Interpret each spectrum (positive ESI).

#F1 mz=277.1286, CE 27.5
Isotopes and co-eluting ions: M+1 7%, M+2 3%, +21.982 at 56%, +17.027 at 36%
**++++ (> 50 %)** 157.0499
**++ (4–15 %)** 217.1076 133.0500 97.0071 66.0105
[M+H]+ of C12H20O7, probably Triethyl citrate, CCOC(=O)CC(O)(CC(=O)OCC)C(=O)OCC. Likely class: Carboxylic acids and derivatives. Estimated probability 0.85. RT 0.9 min.
Ranked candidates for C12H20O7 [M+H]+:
- Triethyl citrate, CCOC(=O)CC(O)(CC(=O)OCC)C(=O)OCC 85%
- other 15%
Peak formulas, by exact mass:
- 66.0105: C4H2O+•
- 133.0500: C5H9O4+
- 157.0499: C7H9O4+
- 217.1076: C10H17O5+ (loss of C2H4O2)

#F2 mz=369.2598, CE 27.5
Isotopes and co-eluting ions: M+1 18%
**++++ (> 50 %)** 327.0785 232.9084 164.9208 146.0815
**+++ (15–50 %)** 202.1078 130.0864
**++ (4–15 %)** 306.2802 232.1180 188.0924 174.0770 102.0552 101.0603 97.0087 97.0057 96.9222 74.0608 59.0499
Small ions: 146.0815 C6H12NO3+, 101.0603 C5H9O2+, 74.0608 C3H8NO+, 59.0499 C3H7O+. RT 0.9 min.

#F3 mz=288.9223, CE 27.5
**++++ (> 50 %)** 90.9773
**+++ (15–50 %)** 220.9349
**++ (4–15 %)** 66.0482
Reads as inorganic or metal-containing ion. A better scan would help confirm this. Estimated probability 0.78. RT 0.9 min.

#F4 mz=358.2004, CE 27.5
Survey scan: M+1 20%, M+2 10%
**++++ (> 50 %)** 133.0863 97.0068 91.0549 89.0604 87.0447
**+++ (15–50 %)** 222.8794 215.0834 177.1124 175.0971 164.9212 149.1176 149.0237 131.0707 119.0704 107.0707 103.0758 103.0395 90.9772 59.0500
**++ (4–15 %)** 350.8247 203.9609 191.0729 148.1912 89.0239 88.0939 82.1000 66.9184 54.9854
Tentative composition C21H28NO4+. A better scan would help confirm this. Estimated probability 0.77. RT 0.9 min.
Peak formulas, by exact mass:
- 59.0500: C3H7O+
- 87.0447: C4H7O2+
- 89.0239: C3H5O3+
- 91.0549: C7H7+
- 103.0395: C4H7O3+
- 103.0758: C5H11O2+
- 107.0707: C4H11O3+
- 119.0704: C5H11O3+
- 131.0707: C6H11O3+
- 149.0237: C8H5O3+
- 149.1176: C7H17O3+
- 175.0971: C8H15O4+
- 191.0729: C14H9N+•

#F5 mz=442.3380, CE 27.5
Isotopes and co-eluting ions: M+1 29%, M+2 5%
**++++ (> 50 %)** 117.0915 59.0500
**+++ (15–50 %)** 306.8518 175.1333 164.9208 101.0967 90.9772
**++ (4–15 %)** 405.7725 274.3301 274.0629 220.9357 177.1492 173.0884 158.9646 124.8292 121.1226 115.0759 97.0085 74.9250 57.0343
[M+NH4]+ of C21H44O8, probably PPG (7), CC(O)COC(C)COC(C)COC(C)COC(C)COC(C)COC(C)CO. Estimated probability 0.71. RT 0.9 min.
Ranked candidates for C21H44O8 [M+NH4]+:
- PPG (7), CC(O)COC(C)COC(C)COC(C)COC(C)COC(C)COC(C)CO 71%
- other 29%
Peak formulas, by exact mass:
- 57.0343: C3H5O+
- 59.0500: C3H7O+
- 101.0967: C6H13O+
- 115.0759: C6H11O2+
- 117.0915: C6H13O2+
- 175.1333: C9H19O3+
- 177.1492: C9H21O3+

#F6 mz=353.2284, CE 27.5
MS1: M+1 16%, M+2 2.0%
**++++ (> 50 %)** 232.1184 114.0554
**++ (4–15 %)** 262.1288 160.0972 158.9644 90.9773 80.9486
Tentative composition C15H33N2O7+. This ion alone may not settle the call. Some main peaks are unassigned, so the spectrum may be mixed. RT 1.0 min.

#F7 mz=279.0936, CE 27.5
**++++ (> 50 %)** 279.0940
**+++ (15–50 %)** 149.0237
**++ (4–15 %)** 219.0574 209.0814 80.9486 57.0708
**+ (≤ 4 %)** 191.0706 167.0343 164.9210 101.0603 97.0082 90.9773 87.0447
Tentative composition C18H16OP+. The spectrum may be mixed. RT 1.0 min.

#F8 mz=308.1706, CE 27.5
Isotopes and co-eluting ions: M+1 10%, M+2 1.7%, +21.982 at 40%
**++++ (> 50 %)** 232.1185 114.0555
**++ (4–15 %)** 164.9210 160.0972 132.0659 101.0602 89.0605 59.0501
C13H26NO7+; most likely C13H25NO7 as [M+H]+. No structure assigned. Estimated probability 0.79. RT 1.0 min.
Peak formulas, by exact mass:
- 59.0501: C3H7O+
- 89.0605: C4H9O2+
- 101.0602: C5H9O2+
- 114.0555: C5H8NO2+
- 132.0659: C5H10NO3+
- 160.0972: C7H14NO3+
- 232.1185: C10H18NO5+ (loss of C3H8O2)

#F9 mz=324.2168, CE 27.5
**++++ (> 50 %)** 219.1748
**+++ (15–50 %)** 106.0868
Tentative composition C18H30NO4+. Estimated probability 0.57. The spectrum may be mixed. RT 1.0 min.
Peak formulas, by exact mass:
- 219.1748: C15H23O+

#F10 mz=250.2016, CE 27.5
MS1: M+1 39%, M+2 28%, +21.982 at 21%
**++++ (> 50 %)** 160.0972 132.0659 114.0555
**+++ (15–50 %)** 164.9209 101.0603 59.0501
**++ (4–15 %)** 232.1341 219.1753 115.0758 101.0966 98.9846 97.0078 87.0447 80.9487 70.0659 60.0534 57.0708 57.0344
Small ions: 101.0966 C6H13O+, 59.0501 C3H7O+. RT 1.0 min.

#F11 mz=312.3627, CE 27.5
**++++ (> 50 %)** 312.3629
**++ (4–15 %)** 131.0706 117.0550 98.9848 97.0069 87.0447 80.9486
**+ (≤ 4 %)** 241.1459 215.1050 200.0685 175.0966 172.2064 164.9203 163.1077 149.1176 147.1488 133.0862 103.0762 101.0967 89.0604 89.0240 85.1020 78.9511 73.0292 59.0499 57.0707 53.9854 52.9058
Tentative composition C21H46N+. The call may need more than this one scan. The spectrum may be mixed. RT 1.0 min.

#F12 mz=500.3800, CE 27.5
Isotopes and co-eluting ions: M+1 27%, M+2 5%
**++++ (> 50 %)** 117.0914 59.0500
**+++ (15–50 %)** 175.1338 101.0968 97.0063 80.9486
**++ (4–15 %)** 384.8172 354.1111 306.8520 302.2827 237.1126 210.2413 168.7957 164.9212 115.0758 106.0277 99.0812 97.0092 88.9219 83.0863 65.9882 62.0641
[M+NH4]+ of C24H50O9, probably PPG (8), CC(O)COC(C)COC(C)COC(C)COC(C)COC(C)COC(C)COC(C)CO. Likely class: Organooxygen compounds. Estimated probability 0.85. RT 1.0 min.
Ranked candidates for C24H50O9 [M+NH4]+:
- PPG (8), CC(O)COC(C)COC(C)COC(C)COC(C)COC(C)COC(C)COC(C)CO 85%
- other 15%
Peak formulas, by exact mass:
- 59.0500: C3H7O+
- 83.0863: C6H11+
- 99.0812: C6H11O+
- 101.0968: C6H13O+
- 115.0758: C6H11O2+
- 117.0914: C6H13O2+
- 175.1338: C9H19O3+
- 237.1126: C13H17O4+

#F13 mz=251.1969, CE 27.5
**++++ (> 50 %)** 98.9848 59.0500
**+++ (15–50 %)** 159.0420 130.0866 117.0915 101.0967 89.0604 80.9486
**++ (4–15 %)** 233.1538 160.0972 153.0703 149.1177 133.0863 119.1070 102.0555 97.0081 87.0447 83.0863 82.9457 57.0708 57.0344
Small ions: 149.1177 C7H17O3+, 117.0915 C6H13O2+, 101.0967 C6H13O+, 89.0604 C4H9O2+, 87.0447 C4H7O2+, 59.0500 C3H7O+, 57.0708 C4H9+. Often a marker: 89.0604 (polyethylene glycol unit); isomers are possible. The spectrum may be mixed. RT 1.0 min.

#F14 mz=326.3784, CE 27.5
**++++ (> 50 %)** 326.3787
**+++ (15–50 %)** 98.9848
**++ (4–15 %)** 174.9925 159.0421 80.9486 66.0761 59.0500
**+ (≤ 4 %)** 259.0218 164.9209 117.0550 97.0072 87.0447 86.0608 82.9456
Small ions: 117.0550 C5H9O3+, 87.0447 C4H7O2+, 59.0500 C3H7O+. The spectrum may be mixed. RT 1.0 min.

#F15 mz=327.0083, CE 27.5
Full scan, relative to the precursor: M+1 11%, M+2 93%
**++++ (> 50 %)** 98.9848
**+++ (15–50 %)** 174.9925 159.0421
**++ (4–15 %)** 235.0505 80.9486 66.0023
Tentative composition C9H19Cl3O4P+. RT 1.0 min.

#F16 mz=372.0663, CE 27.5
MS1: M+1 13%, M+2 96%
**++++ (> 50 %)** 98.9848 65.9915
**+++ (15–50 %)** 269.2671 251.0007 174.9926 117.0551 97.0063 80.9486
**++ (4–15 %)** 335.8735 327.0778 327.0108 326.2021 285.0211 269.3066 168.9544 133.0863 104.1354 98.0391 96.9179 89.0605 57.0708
Small ions: 117.0551 C5H9O3+, 89.0605 C4H9O2+, 57.0708 C4H9+. RT 1.0 min.

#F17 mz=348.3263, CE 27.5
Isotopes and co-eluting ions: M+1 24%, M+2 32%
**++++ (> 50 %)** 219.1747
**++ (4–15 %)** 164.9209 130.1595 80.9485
Ranked ion formulas (unconfirmed): C23H42NO+ (46% of fragment height). Top candidate: [M+H]+ of C23H41NO. Under C23H42NO+: peaks explained: 219.1747 C15H23O+, 130.1595 C8H20N+. RT 1.0 min.

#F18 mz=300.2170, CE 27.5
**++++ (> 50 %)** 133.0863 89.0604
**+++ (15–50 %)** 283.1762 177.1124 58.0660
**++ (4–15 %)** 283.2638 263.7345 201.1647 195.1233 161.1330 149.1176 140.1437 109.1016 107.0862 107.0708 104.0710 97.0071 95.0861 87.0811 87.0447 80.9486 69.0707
Tentative composition C16H30NO4+. Estimated probability 0.81. The spectrum may be mixed. RT 1.0 min.
Peak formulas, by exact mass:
- 69.0707: C5H9+
- 87.0447: C4H7O2+
- 87.0811: C5H11O+
- 95.0861: C7H11+
- 107.0708: C4H11O3+
- 107.0862: C8H11+
- 109.1016: C8H13+
- 149.1176: C7H17O3+
- 161.1330: C12H17+
- 201.1647: C15H21+ (loss of CH9NO4)

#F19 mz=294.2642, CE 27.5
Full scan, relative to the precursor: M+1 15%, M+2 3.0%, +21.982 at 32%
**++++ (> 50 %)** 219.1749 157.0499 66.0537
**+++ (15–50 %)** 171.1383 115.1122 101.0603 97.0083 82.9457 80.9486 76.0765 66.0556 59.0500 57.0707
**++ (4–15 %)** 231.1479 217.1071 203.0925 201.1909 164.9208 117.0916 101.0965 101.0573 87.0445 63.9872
Tentative composition C15H36NO4+. RT 1.0 min.

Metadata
Sample origin: Homo sapiens
Acquired on: Thermo Q Exactive Orbitrap
Material: Adipocyte spheroids
Treatment: adipogenic differentiation cocktail
Time: day 12
Extract: hexane phase
Strain: TERT-hWA
Method: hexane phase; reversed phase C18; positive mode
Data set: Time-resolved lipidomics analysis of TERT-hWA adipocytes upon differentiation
